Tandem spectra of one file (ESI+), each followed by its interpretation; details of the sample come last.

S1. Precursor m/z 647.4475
[55.054,6] "C4H7+"
[57.070,12] "C4H9+"
[59.061,8]
[67.054,40] "C5H7+"
[69.070,12] "C5H9+"
[71.085,15] "C5H11+"
[81.070,15] "C6H9+"
[83.085,11] "C6H11+"
[85.101,11] "C6H13+"
[95.085,99] "C7H11+"
[96.088,7]
[109.101,63] "C8H13+"
[123.116,9] "C9H15+"
[133.100,7] "C10H13+"
[137.132,7] "C10H17+"
[142.035,7]
[173.117,13] "C9H17O3+"
[181.083,17] "C8H14NaO3+"
[195.099,33] "C9H16NaO3+"
[211.978,7]
[262.252,9]
[306.278,7]
[324.291,8]
[341.304,7] "C21H41O3+"
[391.208,121] "C20H32NaO6+"
[453.356,11] "C27H49O5+ (C9H15NaO3 lost)"
[467.370,12]
[475.337,90] "C27H48NaO5+ (C9H16O3 lost)"
[489.353,106] "C28H50NaO5+ (C8H14O3 lost)"
[607.128,8]
[647.447,999] "C36H64NaO8+ precursor"
What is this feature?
Tentative composition C36H64NaO8+. Eluted at 585 s.

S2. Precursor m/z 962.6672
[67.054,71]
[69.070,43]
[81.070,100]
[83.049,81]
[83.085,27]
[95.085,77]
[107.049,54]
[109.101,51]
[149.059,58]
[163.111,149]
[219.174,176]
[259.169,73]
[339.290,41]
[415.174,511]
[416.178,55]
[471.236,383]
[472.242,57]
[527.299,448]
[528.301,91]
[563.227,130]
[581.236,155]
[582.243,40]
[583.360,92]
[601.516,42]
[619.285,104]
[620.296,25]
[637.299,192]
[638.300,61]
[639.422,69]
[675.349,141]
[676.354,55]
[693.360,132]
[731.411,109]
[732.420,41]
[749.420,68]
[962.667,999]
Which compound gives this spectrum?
Small ions: 163.111 C11H15O+, 109.101 C8H13+, 107.049 C7H7O+, 95.085 C7H11+, 83.085 C6H11+, 83.049 C5H7O+, 81.070 C6H9+, 69.070 C5H9+, 67.054 C5H7+. Eluted at 579 s.

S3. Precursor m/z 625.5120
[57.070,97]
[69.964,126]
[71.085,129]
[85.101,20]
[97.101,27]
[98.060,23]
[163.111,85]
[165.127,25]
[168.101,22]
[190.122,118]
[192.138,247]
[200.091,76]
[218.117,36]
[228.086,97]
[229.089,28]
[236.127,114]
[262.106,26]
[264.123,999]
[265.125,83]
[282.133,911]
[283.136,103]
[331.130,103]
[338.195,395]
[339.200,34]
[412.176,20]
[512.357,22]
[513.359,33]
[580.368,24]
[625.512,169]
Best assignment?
Small ions: 163.111 C11H15O+, 71.085 C5H11+, 57.070 C4H9+. Eluted at 584 s.

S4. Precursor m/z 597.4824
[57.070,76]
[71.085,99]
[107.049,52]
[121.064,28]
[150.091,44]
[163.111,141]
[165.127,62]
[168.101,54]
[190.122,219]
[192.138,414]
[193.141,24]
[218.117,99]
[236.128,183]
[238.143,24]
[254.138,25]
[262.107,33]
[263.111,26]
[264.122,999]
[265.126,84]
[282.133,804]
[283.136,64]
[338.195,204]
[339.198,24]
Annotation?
Candidate ion formulas, none certain: C34H65N2O6+ 0.51. Under C34H65N2O6+: assigned ions: 282.133 C14H20NO5+, 264.122 C14H18NO4+, 236.128 C13H18NO3+, 218.117 C13H16NO2+, 192.138 C12H18NO+, 190.122 C12H16NO+, 168.101 C9H14NO2+, 165.127 C11H17O+, 163.111 C11H15O+, 150.091 C9H12NO+, 107.049 C7H7O+, 71.085 C5H11+, 57.070 C4H9+. Eluted at 584 s.

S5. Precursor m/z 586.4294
[57.070,53] "C4H9+"
[71.085,52] "C5H11+"
[121.065,61] "C8H9O+"
[137.059,65] "C8H9O2+"
[147.043,34]
[149.059,52] "C9H9O2+"
[151.039,40]
[165.054,131] "C9H9O3+"
[175.039,22]
[177.088,59]
[183.065,64] "C9H11O4+"
[193.049,310] "C10H9O4+"
[193.120,35]
[211.060,999] "C10H11O5+"
[212.063,48]
[229.070,44] "C10H13O6+"
[267.122,112] "C14H19O5+"
[285.133,67] "C14H21O6+"
[397.258,25]
Best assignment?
Tentative composition C32H60NO8+. Eluted at 579 s.

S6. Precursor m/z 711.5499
[57.070,61] "C4H9+"
[59.061,68] "C2H7N2+"
[60.045,46] "C2H6NO+"
[69.070,40]
[71.085,68] "C5H11+"
[81.070,49] "C6H9+"
[95.085,58] "C7H11+"
[109.101,42] "C8H13+"
[155.010,57]
[210.075,61] "C10H12NO4+"
[216.138,90] "C14H18NO+"
[234.148,60] "C14H20NO2+"
[238.071,86] "C11H12NO5+"
[244.133,155] "C15H18NO2+"
[250.143,39]
[251.090,49] "C13H15O5+"
[256.081,39]
[262.143,115] "C15H20NO3+"
[272.127,46] "C16H18NO3+"
[278.138,99] "C15H20NO4+"
[280.153,58] "C15H22NO4+"
[282.278,50] "C18H36NO+"
[290.138,141] "C16H20NO4+"
[308.148,999] "C16H22NO5+"
[309.152,120]
[322.128,77] "C16H20NO6+"
[326.159,79] "C16H24NO6+"
[340.139,55] "C16H22NO7+"
[350.196,70] "C19H28NO5+"
[364.210,170] "C20H30NO5+"
[368.205,100] "C19H30NO6+"
[382.222,122] "C20H32NO6+"
[386.217,21]
[480.330,58] "C27H46NO6+"
[494.345,59] "C28H48NO6+"
[498.343,55] "C27H48NO7+"
Which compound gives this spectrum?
C40H75N2O8+; most likely C40H71NO8 as [M+NH4]+. No structure assigned. This scan alone may not settle the call. Eluted at 581 s.

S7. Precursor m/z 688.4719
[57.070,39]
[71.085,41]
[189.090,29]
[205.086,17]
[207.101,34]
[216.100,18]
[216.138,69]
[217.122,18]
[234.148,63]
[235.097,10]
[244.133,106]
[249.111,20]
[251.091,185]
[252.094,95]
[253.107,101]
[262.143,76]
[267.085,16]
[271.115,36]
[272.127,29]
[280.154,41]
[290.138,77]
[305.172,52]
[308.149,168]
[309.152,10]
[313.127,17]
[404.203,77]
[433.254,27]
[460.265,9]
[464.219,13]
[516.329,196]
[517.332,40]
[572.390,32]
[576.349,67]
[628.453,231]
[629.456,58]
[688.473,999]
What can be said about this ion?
Mass differences fit C2H4O2 to 628.453. Small ions: 71.085 C5H11+, 57.070 C4H9+. Eluted at 580 s.

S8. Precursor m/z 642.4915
[57.070,106] "C4H9+"
[67.054,307] "C5H7+"
[69.070,51] "C5H9+"
[71.086,121] "C5H11+"
[81.070,109] "C6H9+"
[83.085,112] "C6H11+"
[85.101,83] "C6H13+"
[95.085,955] "C7H11+"
[97.101,24]
[109.101,577] "C8H13+"
[119.085,53] "C9H11+"
[123.080,57] "C8H11O+"
[123.116,38]
[141.091,65] "C8H13O2+"
[155.106,66] "C9H15O2+"
[159.101,188] "C8H15O3+"
[173.117,234] "C9H17O3+"
[239.236,46] "C16H31O+"
[313.273,20]
[369.226,999] "C20H33O6+"
[370.228,100]
[453.356,435] "C27H49O5+ (C9H19NO3 lost)"
[454.359,68]
[467.372,534] "C28H51O5+ (C8H17NO3 lost)"
[468.376,56]
What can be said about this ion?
C36H68NO8+; most likely C36H64O8 as [M+NH4]+. No structure assigned. Class: Glycerolipids. Eluted at 585 s.

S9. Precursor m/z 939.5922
[83.049,12] "C5H7O+"
[163.111,12] "C11H15O+"
[164.115,5]
[219.174,176] "C15H23O+"
[220.177,17]
[301.176,12] "C17H26NaO3+"
[416.176,6]
[417.179,8]
[418.182,6]
[473.243,6]
[474.247,6]
[529.305,6]
[530.308,7]
[631.395,19] "C38H56NaO6+"
[639.424,5]
[661.405,45] "C39H58NaO7+"
[662.409,12]
[939.593,999] "C56H84NaO10+ precursor"
Best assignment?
Tentatively CC(C)(C)c1cc(CCC(=O)OCC(CO)(COC(=O)CCc2cc(C(C)(C)C)c(O)c(C(C)(C)C)c2)COC(=O)CCc2cc(C(C)(C)C)c(O)c(C(C)(C)C)c2)cc(C(C)(C)C)c1O (C56H84O10, [M+Na]+). Eluted at 578 s.
Structure candidates for C56H84O10 [M+Na]+, most likely first: 50% CC(C)(C)c1cc(CCC(=O)OCC(CO)(COC(=O)CCc2cc(C(C)(C)C)c(O)c(C(C)(C)C)c2)COC(=O)CCc2cc(C(C)(C)C)c(O)c(C(C)(C)C)c2)cc(C(C)(C)C)c1O; 50% not listed

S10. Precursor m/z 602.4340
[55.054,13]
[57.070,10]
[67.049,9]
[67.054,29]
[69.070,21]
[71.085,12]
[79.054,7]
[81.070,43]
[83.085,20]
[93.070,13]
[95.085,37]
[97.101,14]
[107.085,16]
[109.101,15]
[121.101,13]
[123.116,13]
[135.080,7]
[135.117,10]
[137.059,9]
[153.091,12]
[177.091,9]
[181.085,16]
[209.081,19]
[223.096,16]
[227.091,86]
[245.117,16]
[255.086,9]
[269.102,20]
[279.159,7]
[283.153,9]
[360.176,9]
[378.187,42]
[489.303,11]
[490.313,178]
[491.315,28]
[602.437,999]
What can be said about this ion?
Small ions: 153.091 C9H13O2+, 135.117 C10H15+, 123.116 C9H15+, 121.101 C9H13+, 109.101 C8H13+, 107.085 C8H11+, 97.101 C7H13+, 95.085 C7H11+, 93.070 C7H9+, 83.085 C6H11+, 81.070 C6H9+, 71.085 C5H11+, 69.070 C5H9+, 67.054 C5H7+, 57.070 C4H9+, 55.054 C4H7+. Eluted at 584 s.

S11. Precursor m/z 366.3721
[55.054,257] "C4H7+"
[57.070,600] "C4H9+"
[67.054,194] "C5H7+"
[69.070,689] "C5H9+"
[71.085,441] "C5H11+"
[81.070,452] "C6H9+"
[83.085,825] "C6H11+"
[85.101,263] "C6H13+"
[86.060,100] "C4H8NO+"
[93.070,158] "C7H9+"
[95.085,512] "C7H11+"
[97.065,182] "C6H9O+"
[97.101,776] "C7H13+"
[100.075,246] "C5H10NO+"
[107.085,177] "C8H11+"
[109.101,334] "C8H13+"
[111.080,192] "C7H11O+"
[111.117,363] "C8H15+"
[114.091,232] "C6H12NO+"
[121.101,290] "C9H13+"
[123.117,148] "C9H15+"
[125.096,142] "C8H13O+"
[125.132,112] "C9H17+"
[128.107,153] "C7H14NO+"
[135.117,349] "C10H15+"
[137.132,83] "C10H17+"
[139.111,106] "C9H15O+"
[142.122,113] "C8H16NO+"
[149.132,239] "C11H17+"
[153.127,77] "C10H17O+"
[163.148,132] "C12H19+"
[177.164,81] "C13H21+ (C11H27NO lost)"
[331.335,267] "C24H43+ (H2O + NH3 lost)"
[349.345,411] "C24H45O+ (NH3 lost)"
[350.348,69]
[366.372,999] "C24H48NO+ precursor"
What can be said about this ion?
C24H48NO+; most likely C24H47NO as [M+H]+. No structure assigned. Class: Fatty Acyls. Eluted at 588 s.

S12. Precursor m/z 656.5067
[55.054,25]
[57.070,110] "C4H9+"
[59.049,34]
[67.054,445] "C5H7+"
[69.070,32]
[71.049,25]
[71.085,96] "C5H11+"
[81.070,96] "C6H9+"
[83.085,95] "C6H11+"
[85.065,21]
[85.101,58] "C6H13+"
[91.054,28]
[93.070,36]
[95.085,132] "C7H11+"
[97.101,30]
[109.101,999] "C8H13+"
[110.104,42]
[111.080,30]
[119.085,81] "C9H11+"
[123.117,26]
[137.096,63] "C9H13O+"
[155.106,106] "C9H15O2+"
[173.117,382] "C9H17O3+"
[239.236,36]
[383.242,736] "C21H35O6+"
[384.245,85]
[467.372,721] "C28H51O5+ (C9H19NO3 lost)"
[468.375,129]
Which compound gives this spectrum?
C37H70NO8+; most likely C37H66O8 as [M+NH4]+. No structure assigned. Class: Glycerolipids. Eluted at 591 s.

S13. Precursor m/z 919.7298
[67.054,87] "C5H7+"
[69.070,69] "C5H9+"
[71.085,26] "C5H11+"
[79.054,32] "C6H7+"
[81.070,143] "C6H9+"
[83.085,58] "C6H11+"
[91.054,13] "C7H7+"
[93.070,60] "C7H9+"
[95.085,134] "C7H11+"
[97.101,37] "C7H13+"
[99.080,14] "C6H11O+"
[105.070,23] "C8H9+"
[107.085,35] "C8H11+"
[109.028,23] "C6H5O2+"
[109.101,72] "C8H13+"
[119.085,29] "C9H11+"
[121.101,64] "C9H13+"
[123.116,43] "C9H15+"
[135.117,53] "C10H15+"
[149.132,33] "C11H17+"
[261.221,14] "C18H29O+"
[301.213,26] "C18H30NaO2+"
[317.209,14] "C18H30NaO3+"
[319.224,103] "C18H32NaO3+"
[339.289,24] "C21H39O3+"
[599.500,26]
[600.497,21]
[601.517,55]
[602.518,24]
[603.533,31]
[623.497,35] "C39H68NaO4+"
[637.477,132] "C39H66NaO5+"
[638.481,89]
[639.491,140]
[640.498,28]
[919.731,999] "C57H100NaO7+ precursor"
Best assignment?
C57H100NaO7+; most likely C57H100O7 as [M+Na]+. No structure assigned. Eluted at 591 s.

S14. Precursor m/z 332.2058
[58.065,95] "C3H8N+"
[69.070,82] "C5H9+"
[79.054,78] "C6H7+"
[81.070,334] "C6H9+"
[83.085,109] "C6H11+"
[91.054,382] "C7H7+"
[93.070,354] "C7H9+"
[95.085,483] "C7H11+"
[107.086,305] "C8H11+"
[109.101,317] "C8H13+"
[113.059,112] "C6H9O2+"
[119.086,81] "C9H11+"
[121.101,371] "C9H13+"
[135.080,352] "C9H11O+ (C7H19NO5 lost)"
[135.116,999] "C10H15+ (C6H15NO6 lost)"
[137.096,125] "C9H13O+ (C7H17NO5 lost)"
[149.132,158] "C11H17+ (C5H13NO6 lost)"
[152.033,94] "C7H6NO3+ (C9H24O3 lost)"
[153.127,132] "C10H17O+ (C6H13NO5 lost)"
[154.050,92] "C7H8NO3+ (C9H22O3 lost)"
[161.132,89] "C12H17+ (C4H13NO6 lost)"
[163.148,375] "C12H19+ (C4H11NO6 lost)"
[182.045,123] "C8H8NO4+ (C8H22O2 lost)"
[188.055,172] "C7H10NO5+ (C9H20O lost)"
[191.179,413] "C14H23+ (C2H7NO6 lost)"
[198.113,176] "C10H16NO3+ (C6H14O3 lost)"
[209.189,86] "C14H25O+ (C2H5NO5 lost)"
[214.963,74]
[235.149,80]
[290.174,78]
[291.062,145]
[304.190,373]
[314.175,157]
[314.213,97]
Best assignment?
Tentative composition C16H30NO6+. Eluted at 589 s.

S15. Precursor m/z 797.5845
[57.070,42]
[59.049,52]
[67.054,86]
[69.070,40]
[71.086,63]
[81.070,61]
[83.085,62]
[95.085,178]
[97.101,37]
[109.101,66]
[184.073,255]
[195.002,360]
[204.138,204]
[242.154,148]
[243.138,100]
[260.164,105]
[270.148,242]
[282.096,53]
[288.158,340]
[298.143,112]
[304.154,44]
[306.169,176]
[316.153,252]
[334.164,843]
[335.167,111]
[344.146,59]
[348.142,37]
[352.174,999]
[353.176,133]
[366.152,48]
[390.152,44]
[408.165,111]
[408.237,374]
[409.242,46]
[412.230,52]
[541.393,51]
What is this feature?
Small ions: 109.101 C8H13+, 95.085 C7H11+, 83.085 C6H11+, 81.070 C6H9+, 71.086 C5H11+, 67.054 C5H7+, 59.049 C3H7O+. Eluted at 580 s.

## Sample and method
Acquired on: Q Exactive
Extract: ethyl acetate
Run type: standard
Material: altertoxin II
Method: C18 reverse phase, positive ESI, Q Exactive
Project: Chemical and Genetic Fungal Diversity
MassIVE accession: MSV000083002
